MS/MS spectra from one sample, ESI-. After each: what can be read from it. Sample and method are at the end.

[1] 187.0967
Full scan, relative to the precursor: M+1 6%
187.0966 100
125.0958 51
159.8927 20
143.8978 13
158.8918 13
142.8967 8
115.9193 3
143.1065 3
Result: Likely inorganic or metal-containing ion. A better scan would help confirm this. Confidence 0.78. Elutes at 29.4 min. Energy setting: 21.5.

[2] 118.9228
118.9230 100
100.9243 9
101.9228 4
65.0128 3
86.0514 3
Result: Likely inorganic or metal-containing ion. A better scan would help confirm this. Confidence 0.78. The spectrum may be mixed. Elutes at 29.4 min. Energy setting: 21.5.

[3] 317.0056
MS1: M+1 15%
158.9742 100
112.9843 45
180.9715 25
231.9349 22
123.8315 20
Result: Likely inorganic or metal-containing ion. Confidence 0.65. Elutes at 29.4 min. Energy setting: 21.5.

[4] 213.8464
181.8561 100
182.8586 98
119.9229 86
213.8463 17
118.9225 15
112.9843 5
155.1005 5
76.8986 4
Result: Likely inorganic or metal-containing ion. Confidence 0.80. The spectrum may be mixed. Elutes at 29.4 min. Energy setting: 21.5.

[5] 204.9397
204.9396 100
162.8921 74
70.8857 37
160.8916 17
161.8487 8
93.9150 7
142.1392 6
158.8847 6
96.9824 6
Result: Likely inorganic or metal-containing ion. Confidence 0.80. Elutes at 29.4 min. Energy setting: 21.5.

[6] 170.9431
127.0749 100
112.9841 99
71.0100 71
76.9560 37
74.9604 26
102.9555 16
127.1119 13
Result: Likely inorganic or metal-containing ion. Confidence 0.80. The spectrum may be mixed. Elutes at 29.4 min. Energy setting: 21.5.

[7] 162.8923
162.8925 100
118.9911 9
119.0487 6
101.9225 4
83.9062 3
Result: Likely inorganic or metal-containing ion. A better scan would help confirm this. Confidence 0.78. Elutes at 29.4 min. Energy setting: 21.5.

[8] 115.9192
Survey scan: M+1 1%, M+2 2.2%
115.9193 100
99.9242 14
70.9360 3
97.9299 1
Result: Likely inorganic or metal-containing ion. A better scan would help confirm this. Confidence 0.78. Elutes at 29.4 min. Energy setting: 21.5.

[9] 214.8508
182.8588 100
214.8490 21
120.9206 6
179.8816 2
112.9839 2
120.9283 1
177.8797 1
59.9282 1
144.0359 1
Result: Likely inorganic or metal-containing ion. A better scan would help confirm this. Confidence 0.78. The spectrum may be mixed. Elutes at 29.4 min. Energy setting: 21.5.

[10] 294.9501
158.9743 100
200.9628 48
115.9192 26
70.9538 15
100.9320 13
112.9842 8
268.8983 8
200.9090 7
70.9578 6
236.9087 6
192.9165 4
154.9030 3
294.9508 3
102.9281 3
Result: Likely inorganic or metal-containing ion. Confidence 0.80. Elutes at 29.4 min. Energy setting: 21.5.

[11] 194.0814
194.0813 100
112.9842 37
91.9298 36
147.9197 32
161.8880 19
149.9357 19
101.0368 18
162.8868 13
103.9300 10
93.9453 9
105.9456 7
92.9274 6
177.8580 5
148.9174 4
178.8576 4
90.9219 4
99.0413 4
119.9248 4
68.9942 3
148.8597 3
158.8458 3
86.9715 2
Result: Likely inorganic or metal-containing ion. Confidence 0.80. The spectrum may be mixed. Elutes at 29.4 min. Energy setting: 21.5.

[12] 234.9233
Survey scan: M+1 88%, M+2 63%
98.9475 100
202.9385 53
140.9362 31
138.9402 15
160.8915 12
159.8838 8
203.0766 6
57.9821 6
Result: Likely inorganic or metal-containing ion. Confidence 0.80. Elutes at 29.4 min. Energy setting: 21.5.

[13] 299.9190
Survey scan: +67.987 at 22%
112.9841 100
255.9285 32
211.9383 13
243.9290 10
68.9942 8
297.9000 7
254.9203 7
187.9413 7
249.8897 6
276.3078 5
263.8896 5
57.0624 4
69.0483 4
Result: Likely inorganic or metal-containing ion. Confidence 0.80. Elutes at 29.4 min. Energy setting: 21.5.

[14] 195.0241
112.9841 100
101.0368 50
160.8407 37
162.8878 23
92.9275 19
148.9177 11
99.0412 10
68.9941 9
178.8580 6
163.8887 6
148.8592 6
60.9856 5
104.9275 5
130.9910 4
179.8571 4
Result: Likely inorganic or metal-containing ion. Confidence 0.80. The spectrum may be mixed. Elutes at 29.4 min. Energy setting: 21.5.

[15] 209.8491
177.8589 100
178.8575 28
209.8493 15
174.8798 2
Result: Likely inorganic or metal-containing ion. Confidence 0.80. Elutes at 29.4 min. Energy setting: 21.5.

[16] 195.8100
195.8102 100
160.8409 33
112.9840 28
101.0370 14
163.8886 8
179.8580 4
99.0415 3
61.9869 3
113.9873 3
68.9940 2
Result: Likely inorganic or metal-containing ion. Confidence 0.80. Elutes at 29.4 min. Energy setting: 21.5.

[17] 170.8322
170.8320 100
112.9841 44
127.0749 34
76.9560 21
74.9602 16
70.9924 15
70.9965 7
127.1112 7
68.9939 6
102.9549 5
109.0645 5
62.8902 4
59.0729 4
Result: Likely inorganic or metal-containing ion. Confidence 0.80. The spectrum may be mixed. Elutes at 29.4 min. Energy setting: 21.5.

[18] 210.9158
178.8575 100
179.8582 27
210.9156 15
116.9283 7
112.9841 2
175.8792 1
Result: Likely inorganic or metal-containing ion. Confidence 0.80. The spectrum may be mixed. Elutes at 29.4 min. Energy setting: 21.5.

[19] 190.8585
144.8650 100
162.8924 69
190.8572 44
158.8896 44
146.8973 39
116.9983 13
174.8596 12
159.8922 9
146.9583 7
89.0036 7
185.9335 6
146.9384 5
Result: Likely inorganic or metal-containing ion. Confidence 0.80. The spectrum may be mixed. Elutes at 29.4 min. Energy setting: 21.5.

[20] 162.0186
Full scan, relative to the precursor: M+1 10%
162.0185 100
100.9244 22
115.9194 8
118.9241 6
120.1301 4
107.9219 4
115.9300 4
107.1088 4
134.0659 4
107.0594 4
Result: Likely inorganic or metal-containing ion. Confidence 0.65. Elutes at 29.5 min. Energy setting: 21.5.

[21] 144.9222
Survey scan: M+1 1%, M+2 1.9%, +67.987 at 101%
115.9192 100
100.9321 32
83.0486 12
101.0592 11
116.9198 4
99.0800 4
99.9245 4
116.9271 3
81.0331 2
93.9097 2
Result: Likely inorganic or metal-containing ion. Confidence 0.80. Elutes at 29.5 min. Energy setting: 21.5.

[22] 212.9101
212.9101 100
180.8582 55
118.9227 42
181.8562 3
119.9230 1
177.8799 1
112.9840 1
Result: Likely inorganic or metal-containing ion. Confidence 0.80. Elutes at 29.5 min. Energy setting: 21.5.

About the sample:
Organism: Solanum lycopersicum
MS platform: Thermo Q Exactive Plus Orbitrap
Preparation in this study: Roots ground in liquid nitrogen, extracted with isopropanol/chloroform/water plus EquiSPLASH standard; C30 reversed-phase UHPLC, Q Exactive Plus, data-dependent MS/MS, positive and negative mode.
Material: roots
Method: C30 reversed phase, negative mode
Strain: Moneymaker
Treatment: hypoxia (48 h waterlogging)
Extract: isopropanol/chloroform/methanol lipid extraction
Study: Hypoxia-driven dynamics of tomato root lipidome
